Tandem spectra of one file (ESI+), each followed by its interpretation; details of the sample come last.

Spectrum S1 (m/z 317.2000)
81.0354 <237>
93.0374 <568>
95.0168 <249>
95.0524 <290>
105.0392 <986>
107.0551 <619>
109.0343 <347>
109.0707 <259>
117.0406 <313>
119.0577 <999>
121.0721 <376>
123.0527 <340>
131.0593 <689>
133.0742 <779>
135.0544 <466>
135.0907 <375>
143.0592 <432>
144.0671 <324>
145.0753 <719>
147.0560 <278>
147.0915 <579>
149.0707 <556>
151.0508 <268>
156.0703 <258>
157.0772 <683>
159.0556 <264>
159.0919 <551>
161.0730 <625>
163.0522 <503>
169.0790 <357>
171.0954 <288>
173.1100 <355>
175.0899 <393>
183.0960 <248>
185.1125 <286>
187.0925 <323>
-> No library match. No formula scored well. Retention 7.0 min.

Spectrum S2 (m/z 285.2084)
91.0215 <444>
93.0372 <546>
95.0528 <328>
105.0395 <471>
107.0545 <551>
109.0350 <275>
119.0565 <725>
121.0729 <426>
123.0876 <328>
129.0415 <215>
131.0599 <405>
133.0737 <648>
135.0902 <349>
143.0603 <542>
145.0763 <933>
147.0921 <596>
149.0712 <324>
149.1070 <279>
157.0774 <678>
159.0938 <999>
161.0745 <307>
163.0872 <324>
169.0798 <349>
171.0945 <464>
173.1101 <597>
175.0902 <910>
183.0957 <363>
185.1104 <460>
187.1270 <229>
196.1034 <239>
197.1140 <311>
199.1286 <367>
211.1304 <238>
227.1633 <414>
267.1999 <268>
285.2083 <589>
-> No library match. No formula scored well. Fragments with one fitting formula: 149.1070 C9H13N2+, 143.0603 C9H7N2+. Retention 7.0 min.

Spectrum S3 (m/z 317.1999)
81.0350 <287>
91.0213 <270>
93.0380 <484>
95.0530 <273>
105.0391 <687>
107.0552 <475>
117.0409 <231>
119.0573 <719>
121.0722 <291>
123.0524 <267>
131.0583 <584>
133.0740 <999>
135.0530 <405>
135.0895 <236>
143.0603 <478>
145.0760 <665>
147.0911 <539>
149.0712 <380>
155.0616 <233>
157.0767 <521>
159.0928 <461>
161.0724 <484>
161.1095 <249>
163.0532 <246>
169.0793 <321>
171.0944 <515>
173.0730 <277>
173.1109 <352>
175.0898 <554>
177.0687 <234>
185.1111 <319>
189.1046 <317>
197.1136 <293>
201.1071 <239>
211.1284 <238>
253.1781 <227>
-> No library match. No formula scored well. Fragments with one fitting formula: 143.0603 C9H7N2+. Retention 6.8 min.

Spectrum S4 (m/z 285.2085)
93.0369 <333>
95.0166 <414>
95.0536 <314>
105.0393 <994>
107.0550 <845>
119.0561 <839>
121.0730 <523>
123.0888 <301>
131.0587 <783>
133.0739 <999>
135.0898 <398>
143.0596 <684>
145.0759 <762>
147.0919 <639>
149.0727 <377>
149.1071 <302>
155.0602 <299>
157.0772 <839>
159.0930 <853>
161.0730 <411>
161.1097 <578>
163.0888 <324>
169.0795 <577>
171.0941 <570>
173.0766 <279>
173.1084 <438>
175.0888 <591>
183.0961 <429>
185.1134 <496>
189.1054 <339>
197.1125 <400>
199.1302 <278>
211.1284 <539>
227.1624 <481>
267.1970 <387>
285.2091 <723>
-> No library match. No formula scored well. Mass differences fit H2O to 267.1970. Fragments with one fitting formula: 149.1071 C9H13N2+. Retention 7.0 min.

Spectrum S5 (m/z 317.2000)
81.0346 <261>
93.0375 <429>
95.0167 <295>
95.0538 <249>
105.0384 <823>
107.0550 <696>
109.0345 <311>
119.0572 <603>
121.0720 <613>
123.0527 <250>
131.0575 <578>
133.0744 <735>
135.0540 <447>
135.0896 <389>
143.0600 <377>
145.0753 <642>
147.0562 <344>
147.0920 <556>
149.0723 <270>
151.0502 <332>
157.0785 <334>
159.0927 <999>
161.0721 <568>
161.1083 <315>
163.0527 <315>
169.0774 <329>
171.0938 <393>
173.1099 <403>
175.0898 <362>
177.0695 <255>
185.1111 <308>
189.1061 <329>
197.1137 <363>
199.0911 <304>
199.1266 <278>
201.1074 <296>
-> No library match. No formula scored well. Fragments with one fitting formula: 143.0600 C9H7N2+. Retention 7.0 min.

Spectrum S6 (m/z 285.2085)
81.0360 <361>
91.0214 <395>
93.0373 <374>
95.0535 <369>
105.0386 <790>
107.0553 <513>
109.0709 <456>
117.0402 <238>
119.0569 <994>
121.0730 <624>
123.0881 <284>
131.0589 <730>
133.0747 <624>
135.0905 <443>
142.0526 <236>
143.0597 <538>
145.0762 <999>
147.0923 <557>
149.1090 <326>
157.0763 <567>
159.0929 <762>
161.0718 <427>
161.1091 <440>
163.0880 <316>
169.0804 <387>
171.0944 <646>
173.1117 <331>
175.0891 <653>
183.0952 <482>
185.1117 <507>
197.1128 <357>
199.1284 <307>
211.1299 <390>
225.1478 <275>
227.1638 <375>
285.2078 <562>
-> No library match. No formula scored well. Retention 7.0 min.

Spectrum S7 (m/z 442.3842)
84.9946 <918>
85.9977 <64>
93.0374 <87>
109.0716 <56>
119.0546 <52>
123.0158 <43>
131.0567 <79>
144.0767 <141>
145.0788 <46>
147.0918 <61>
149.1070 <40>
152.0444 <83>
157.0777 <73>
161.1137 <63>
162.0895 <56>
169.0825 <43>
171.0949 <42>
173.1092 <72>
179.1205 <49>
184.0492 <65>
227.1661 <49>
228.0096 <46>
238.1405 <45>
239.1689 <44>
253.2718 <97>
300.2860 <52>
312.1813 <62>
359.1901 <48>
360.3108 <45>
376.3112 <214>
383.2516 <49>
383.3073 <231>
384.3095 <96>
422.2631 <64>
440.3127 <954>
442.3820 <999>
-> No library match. No formula scored well. Fragments with one fitting formula: 144.0767 C5H10N3O2+. Retention 6.9 min.

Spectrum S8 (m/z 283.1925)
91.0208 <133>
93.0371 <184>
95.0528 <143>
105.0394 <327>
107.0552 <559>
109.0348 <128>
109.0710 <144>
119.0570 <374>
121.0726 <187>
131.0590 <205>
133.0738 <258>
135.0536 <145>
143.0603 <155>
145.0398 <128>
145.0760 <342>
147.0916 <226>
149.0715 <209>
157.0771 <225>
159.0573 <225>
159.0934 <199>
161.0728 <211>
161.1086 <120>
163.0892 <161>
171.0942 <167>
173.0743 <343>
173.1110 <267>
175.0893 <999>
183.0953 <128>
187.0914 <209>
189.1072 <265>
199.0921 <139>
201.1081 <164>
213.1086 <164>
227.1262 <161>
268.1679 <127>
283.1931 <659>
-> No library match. No formula scored well. Fragments with one fitting formula: 143.0603 C9H7N2+. Retention 6.7 min.

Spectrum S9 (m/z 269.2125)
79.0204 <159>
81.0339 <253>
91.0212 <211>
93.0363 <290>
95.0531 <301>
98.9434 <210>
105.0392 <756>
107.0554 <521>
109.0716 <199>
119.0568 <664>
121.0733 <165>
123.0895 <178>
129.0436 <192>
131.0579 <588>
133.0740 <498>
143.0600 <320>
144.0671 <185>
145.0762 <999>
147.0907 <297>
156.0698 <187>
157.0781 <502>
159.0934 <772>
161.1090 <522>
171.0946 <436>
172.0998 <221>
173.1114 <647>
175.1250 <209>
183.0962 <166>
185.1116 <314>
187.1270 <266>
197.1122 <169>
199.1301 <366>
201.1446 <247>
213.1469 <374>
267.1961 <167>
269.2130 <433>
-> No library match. No formula scored well. Fragments with one fitting formula: 81.0339 C5H5O+. Retention 6.7 min.

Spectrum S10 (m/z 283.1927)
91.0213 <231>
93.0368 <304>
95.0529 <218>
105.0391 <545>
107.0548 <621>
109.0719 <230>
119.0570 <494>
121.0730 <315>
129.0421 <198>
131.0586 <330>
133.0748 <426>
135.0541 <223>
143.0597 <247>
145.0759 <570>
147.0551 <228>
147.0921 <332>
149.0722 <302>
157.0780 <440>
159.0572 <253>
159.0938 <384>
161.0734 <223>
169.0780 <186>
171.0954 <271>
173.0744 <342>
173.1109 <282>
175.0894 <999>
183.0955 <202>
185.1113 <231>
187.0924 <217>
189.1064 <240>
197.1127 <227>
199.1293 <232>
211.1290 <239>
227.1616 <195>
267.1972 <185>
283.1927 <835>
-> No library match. No formula scored well. Retention 6.8 min.

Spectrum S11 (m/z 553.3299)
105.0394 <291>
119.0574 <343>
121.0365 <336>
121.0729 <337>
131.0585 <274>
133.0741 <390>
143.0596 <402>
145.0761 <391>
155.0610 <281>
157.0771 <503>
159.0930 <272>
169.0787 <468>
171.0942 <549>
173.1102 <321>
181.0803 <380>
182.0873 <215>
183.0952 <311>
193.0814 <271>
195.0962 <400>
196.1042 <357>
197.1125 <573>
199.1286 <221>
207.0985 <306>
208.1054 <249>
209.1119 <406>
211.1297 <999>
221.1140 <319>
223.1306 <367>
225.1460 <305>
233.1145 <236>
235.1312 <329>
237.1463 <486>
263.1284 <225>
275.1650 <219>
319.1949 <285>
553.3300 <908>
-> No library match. No formula scored well. Retention 6.8 min.

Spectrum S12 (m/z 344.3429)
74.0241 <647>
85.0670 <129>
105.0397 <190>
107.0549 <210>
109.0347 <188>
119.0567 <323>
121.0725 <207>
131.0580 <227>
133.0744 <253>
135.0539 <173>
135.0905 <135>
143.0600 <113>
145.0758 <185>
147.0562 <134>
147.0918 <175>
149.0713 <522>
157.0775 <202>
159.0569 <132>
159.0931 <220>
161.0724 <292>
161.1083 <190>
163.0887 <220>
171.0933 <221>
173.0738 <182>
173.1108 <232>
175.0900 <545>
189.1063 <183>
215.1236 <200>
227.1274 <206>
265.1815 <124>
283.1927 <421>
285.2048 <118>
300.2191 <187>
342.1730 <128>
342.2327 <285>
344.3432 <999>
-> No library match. No formula scored well. Fragments with one fitting formula: 143.0600 C9H7N2+, 74.0241 C2H4NO2+. Retention 6.7 min.

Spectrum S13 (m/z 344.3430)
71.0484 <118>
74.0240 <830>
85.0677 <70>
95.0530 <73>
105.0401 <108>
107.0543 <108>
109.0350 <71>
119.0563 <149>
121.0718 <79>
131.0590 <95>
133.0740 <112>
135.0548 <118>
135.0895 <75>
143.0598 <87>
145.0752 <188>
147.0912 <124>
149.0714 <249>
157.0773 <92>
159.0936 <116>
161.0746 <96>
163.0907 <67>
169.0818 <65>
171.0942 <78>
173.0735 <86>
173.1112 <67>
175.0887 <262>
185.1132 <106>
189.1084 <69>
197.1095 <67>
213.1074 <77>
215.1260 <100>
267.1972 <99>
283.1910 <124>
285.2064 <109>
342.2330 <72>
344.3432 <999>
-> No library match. No formula scored well. Fragments with one fitting formula: 74.0240 C2H4NO2+. Retention 6.8 min.

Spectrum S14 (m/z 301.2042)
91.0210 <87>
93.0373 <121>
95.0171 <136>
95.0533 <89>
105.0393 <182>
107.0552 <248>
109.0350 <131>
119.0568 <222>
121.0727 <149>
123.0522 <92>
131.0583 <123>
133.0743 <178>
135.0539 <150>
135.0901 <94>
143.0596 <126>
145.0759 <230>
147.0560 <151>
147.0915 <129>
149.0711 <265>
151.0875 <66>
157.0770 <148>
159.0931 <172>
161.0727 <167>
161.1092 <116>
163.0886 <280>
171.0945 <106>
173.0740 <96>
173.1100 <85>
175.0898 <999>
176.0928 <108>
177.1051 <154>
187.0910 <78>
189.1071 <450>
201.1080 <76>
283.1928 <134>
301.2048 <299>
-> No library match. No formula scored well. Mass differences fit H2O to 283.1928. Retention 6.7 min.

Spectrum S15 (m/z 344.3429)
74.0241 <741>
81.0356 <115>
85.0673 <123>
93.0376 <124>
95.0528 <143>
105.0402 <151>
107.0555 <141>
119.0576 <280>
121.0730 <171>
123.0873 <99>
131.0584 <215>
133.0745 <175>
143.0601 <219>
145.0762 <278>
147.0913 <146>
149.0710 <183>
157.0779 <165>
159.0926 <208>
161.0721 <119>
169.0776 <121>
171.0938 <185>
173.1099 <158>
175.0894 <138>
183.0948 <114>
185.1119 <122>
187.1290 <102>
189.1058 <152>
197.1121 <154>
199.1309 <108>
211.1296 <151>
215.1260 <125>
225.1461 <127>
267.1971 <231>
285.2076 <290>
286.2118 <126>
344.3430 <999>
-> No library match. No formula scored well. Fragments with one fitting formula: 143.0601 C9H7N2+, 74.0241 C2H4NO2+. Retention 6.8 min.

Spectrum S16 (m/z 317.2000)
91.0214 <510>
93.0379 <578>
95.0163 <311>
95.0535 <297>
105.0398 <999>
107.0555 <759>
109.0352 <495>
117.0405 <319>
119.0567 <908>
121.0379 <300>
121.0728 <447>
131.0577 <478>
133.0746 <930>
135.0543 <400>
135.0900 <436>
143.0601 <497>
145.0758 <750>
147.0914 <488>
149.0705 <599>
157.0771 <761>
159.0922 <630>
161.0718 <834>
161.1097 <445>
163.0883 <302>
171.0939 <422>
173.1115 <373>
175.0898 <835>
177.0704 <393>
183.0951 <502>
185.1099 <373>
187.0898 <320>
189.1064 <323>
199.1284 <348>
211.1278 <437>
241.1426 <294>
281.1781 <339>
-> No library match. No formula scored well. Mass differences fit 2 H2O to 281.1781. Fragments with one fitting formula: 143.0601 C9H7N2+. Retention 7.0 min.

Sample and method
Species: Lobophytum sp.
Instrument: maXis
Study design: Extracts of soft corals of the genus Lobophytum collected at Sabang Island were profiled by LC-MS/MS for diterpenes (cembranoids) and analysed by molecular networking.
Material: soft coral extract
Project: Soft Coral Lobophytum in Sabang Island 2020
